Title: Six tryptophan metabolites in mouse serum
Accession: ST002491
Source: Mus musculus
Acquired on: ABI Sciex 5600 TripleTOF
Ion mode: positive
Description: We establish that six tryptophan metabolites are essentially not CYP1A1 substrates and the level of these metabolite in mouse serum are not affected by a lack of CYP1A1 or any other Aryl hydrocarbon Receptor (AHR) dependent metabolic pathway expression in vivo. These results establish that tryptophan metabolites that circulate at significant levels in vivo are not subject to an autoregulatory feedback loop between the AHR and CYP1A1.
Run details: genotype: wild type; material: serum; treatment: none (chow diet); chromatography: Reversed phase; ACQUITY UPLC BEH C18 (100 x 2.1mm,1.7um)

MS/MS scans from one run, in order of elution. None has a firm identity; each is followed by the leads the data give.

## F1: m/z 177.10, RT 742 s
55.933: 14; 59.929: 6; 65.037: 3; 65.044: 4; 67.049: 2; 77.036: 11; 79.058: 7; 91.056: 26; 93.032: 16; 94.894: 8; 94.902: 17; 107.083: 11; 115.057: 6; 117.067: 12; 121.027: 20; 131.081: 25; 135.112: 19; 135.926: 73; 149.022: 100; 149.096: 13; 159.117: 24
Likely inorganic or metal-containing ion. A better scan would help confirm this.

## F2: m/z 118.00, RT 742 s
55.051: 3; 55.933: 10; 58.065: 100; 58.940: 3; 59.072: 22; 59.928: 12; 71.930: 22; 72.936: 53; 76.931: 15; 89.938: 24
Likely inorganic or metal-containing ion.

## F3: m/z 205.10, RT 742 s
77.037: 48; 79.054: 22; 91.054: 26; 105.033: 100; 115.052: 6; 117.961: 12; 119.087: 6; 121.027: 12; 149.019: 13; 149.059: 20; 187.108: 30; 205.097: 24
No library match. Formula: undetermined. Small ions: 91.054 C7H7+, 79.054 C6H7+. Often a marker: 91.054 (benzyl or tropylium); isomers are possible. The spectrum may be mixed.

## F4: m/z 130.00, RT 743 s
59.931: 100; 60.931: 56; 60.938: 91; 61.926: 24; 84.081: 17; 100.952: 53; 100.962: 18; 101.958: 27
Likely inorganic or metal-containing ion.

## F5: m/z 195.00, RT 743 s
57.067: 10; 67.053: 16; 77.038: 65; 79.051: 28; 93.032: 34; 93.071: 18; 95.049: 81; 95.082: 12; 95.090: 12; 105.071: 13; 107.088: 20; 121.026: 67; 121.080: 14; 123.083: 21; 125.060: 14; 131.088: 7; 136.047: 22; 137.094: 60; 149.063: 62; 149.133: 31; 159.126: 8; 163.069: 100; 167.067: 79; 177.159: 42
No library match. Formula: undetermined.

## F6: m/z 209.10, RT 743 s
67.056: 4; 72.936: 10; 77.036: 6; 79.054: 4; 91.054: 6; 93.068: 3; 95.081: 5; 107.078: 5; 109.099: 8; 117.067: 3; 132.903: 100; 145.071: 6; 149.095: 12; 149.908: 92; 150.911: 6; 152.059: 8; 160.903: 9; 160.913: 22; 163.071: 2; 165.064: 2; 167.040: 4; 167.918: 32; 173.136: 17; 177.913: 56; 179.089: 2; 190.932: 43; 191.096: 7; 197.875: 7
Likely inorganic or metal-containing ion.

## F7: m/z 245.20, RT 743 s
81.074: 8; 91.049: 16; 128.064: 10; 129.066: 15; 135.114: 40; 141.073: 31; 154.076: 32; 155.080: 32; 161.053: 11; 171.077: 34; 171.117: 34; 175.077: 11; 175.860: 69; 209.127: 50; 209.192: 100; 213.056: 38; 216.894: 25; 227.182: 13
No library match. Formula: undetermined.

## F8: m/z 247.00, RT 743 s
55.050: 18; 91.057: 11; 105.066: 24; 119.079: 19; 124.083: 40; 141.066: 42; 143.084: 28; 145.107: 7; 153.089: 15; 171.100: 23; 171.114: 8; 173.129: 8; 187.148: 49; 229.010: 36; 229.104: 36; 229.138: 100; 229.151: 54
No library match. Formula: undetermined.

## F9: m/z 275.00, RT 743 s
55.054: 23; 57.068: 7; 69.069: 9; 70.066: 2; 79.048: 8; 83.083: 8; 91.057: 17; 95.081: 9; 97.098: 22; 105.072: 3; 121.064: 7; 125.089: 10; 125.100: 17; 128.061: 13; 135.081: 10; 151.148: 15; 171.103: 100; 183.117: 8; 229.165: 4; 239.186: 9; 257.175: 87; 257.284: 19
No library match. Formula: undetermined. Small ions: 55.054 C4H7+.

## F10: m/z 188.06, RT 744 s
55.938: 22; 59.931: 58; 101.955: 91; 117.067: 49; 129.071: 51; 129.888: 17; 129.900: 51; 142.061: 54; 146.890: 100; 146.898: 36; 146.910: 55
Likely inorganic or metal-containing ion. A better scan would help confirm this.

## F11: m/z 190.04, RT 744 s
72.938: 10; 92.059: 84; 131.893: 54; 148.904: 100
Likely inorganic or metal-containing ion. A better scan would help confirm this.

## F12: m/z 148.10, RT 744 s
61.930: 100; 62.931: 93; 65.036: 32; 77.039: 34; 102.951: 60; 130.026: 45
Likely inorganic or metal-containing ion.

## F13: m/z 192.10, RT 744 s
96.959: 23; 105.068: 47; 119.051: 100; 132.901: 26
Likely inorganic or metal-containing ion. A better scan would help confirm this.

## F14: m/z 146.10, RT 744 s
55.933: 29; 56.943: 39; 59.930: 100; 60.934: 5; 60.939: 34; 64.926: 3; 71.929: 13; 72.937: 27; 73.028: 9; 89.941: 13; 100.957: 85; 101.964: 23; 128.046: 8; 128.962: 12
Likely inorganic or metal-containing ion.

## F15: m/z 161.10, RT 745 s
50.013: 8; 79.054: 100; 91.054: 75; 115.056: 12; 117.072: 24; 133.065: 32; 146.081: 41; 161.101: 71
Likely inorganic or metal-containing ion. A better scan would help confirm this.

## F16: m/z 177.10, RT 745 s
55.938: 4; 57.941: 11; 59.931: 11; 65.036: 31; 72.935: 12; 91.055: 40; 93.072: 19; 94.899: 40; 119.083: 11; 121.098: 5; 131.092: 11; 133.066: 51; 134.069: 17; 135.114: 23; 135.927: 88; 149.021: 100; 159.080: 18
Likely inorganic or metal-containing ion. A better scan would help confirm this.

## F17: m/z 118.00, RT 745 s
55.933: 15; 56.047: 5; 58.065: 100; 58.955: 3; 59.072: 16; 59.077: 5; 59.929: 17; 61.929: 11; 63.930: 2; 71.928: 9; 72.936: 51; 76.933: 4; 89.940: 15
Likely inorganic or metal-containing ion.

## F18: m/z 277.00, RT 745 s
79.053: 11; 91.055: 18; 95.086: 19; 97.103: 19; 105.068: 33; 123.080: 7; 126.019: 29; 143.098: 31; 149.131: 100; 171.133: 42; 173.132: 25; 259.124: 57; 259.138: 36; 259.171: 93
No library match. Formula: undetermined.

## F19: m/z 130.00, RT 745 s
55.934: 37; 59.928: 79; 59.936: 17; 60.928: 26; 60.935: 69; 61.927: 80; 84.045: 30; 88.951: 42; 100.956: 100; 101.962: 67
Likely inorganic or metal-containing ion.
